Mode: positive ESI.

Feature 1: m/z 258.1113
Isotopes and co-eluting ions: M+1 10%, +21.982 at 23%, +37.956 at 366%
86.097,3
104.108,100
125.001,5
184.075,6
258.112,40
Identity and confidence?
Candidate ion formulas, none certain: C8H21NO6P+, score 0.76; C10H21KNO4+, score 0.11. Under C8H21NO6P+: fragment formulas: 184.075 C5H15NO4P+, 125.001 C2H6O4P+, 104.108 C5H14NO+. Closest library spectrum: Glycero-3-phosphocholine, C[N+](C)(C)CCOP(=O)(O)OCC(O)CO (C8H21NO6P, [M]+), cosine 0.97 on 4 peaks; too weak to name it. tR 1.2 min. Collision energy 25.

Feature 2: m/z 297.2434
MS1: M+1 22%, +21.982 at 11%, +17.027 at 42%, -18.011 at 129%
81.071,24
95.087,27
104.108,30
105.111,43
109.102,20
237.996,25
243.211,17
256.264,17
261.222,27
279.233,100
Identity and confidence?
Ion formula C18H33O3+; adduct and structure open. tR 1.2 min. Collision energy 25.

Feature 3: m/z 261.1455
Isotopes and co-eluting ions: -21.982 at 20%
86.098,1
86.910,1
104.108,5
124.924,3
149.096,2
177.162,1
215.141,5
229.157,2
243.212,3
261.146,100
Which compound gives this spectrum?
Precursor loses CH2O2 to 215.141. By mass alone: 104.108 C5H14NO+. tR 1.2 min. Collision energy 25.

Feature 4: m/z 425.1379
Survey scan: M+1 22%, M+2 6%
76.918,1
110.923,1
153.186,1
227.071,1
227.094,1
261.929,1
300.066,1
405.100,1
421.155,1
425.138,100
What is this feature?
Tentative composition C22H26KO6+. This ion alone may not settle the call. tR 1.2 min. Collision energy 25.

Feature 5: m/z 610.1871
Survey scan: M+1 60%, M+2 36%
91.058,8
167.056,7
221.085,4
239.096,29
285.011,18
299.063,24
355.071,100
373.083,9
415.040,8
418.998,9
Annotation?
Likely siloxane background ion. tR 1.2 min. Collision energy 25.

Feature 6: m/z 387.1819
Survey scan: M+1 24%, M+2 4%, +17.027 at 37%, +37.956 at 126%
105.071,100 = C8H9+
121.065,2
Best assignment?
Tentative composition C22H27O6+. tR 1.2 min. Collision energy 25.

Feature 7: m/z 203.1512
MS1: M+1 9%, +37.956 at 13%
88.088,15 = C3H10N3+
101.061,1
111.045,1
115.087,2 = C5H11N2O+ (loss of C3H8N2O)
116.071,22 = C5H10NO2+ (loss of C3H9N3)
133.097,2 = C5H13N2O2+ (loss of C3H6N2)
158.093,5 = C6H12N3O2+ (loss of C2H7N)
158.129,13 = C7H16N3O+ (loss of CH3NO)
172.109,3 = C7H14N3O2+ (loss of CH5N)
203.151,100 = C8H19N4O2+ (precursor)
What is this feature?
Tentatively Symmetric dimethylarginine, CN=C(NC)NCCCC(N)C(=O)O (C8H18N4O2, [M+H]+). Class: Carboxylic acids and derivatives. tR 1.2 min. Collision energy 25.
Ranked candidates for C8H18N4O2 [M+H]+: Symmetric dimethylarginine, CN=C(NC)NCCCC(N)C(=O)O, p=52% | N,N-dimethylarginine, [H]N=C(NCCCC(N)C(=O)O)N(C)C, p=12% | not listed, p=36%

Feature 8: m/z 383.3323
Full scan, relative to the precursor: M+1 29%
81.071,3 = C6H9+
95.086,1 = C7H11+
109.102,1 = C8H13+
157.101,1
163.149,1 = C12H19+
247.243,1
336.897,1
365.321,1
383.332,100 = C27H43O+ (precursor)
Which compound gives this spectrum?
Tentatively 3,5-cholestadien-7-one, CC(C)CCCC(C)C1CCC2C3C(=O)C=C4C=CCCC4(C)C3CCC12C (C27H42O, [M+H]+). Class: Steroids and steroid derivatives. tR 1.2 min. Collision energy 25.
Ranked candidates: 3,5-cholestadien-7-one, CC(C)CCCC(C)C1CCC2C3C(=O)C=C4C=CCCC4(C)C3CCC12C as [M+H]+, p=51% | CC(C)CCCC(C)C1CCC2C3=CC=C4CC(=O)CCC4(C)C3CCC21C as [M+H]+, p=13% | 7-Oxocholesterol, CC(C)CCCC(C)C1CCC2C3C(=O)C=C4CC(O)CCC4(C)C3CCC12C as [M+H-H2O]+, p=4% | CC(C)CCCC(C)C1CCC2C3C(C=O)=C4C=CCCC4(C)C3CCC12C as [M+H]+, p=4% | not listed, p=28%

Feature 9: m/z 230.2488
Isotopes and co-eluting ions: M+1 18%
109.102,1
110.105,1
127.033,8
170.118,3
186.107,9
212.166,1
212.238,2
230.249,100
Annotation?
Tentative composition C14H32NO+. tR 1.2 min. Collision energy 25.

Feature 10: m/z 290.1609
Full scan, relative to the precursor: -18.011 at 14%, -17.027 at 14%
85.029,20 = C4H5O2+
111.045,13 = C6H7O2+
129.055,14 = C6H9O3+
147.066,5 = C6H11O4+
169.087,11 = C9H13O3+
213.077,20 = C10H13O5+ (loss of C3H11NO)
227.128,5
231.087,15 = C10H15O6+ (loss of C3H9N)
242.247,5
290.161,100 = C13H24NO6+ (precursor)
Annotation?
Tentatively the lipid CAR 6:1;O2 (C13H23NO6, [M+H]+). tR 1.2 min. Collision energy 25.

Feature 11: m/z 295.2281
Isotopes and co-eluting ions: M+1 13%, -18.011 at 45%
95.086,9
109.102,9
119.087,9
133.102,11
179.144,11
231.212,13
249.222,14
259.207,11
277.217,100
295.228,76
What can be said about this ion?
Ion C18H31O3+, likely [M+H]+ of C18H30O3; structure open. tR 1.3 min. Collision energy 25.

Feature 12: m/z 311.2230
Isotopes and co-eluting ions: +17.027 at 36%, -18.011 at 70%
81.071,51 = C6H9+
95.086,59 = C7H11+
109.102,31 = C8H13+
112.896,55
123.118,28 = C9H15+
247.207,28 = C17H27O+ (loss of CH2O2 + H2O)
275.201,100
279.232,50
293.212,86
311.222,28 = C18H31O4+ (precursor)
What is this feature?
Ion formula C18H31O4+; adduct and structure open. tR 1.3 min. Collision energy 25.

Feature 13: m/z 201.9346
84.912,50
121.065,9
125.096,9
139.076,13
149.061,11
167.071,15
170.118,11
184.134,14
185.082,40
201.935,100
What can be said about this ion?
Not annotated. tR 1.3 min. Collision energy 25.

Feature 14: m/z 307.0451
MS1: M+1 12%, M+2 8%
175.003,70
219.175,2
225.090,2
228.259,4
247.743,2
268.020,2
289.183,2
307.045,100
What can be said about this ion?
Precursor loses C5H8O4 to 175.003. Candidate ion formulas, none certain: C8H12N4O7P+, score 0.26. tR 1.3 min. Collision energy 25.

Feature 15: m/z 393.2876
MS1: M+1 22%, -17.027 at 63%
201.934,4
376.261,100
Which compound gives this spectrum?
Tentative composition C21H37N4O3+. This scan alone may not settle the call. tR 1.3 min. Collision energy 25.

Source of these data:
Organism or sample type: Mus musculus
Mass spectrometer: Thermo Q Exactive Plus Orbitrap
Time: 16 weeks
Genotype: LBP overexpression knock-in (LBP KI/KI)
Treatment: normal diet
Method: positive mode, reversed phase C18
Material: liver
This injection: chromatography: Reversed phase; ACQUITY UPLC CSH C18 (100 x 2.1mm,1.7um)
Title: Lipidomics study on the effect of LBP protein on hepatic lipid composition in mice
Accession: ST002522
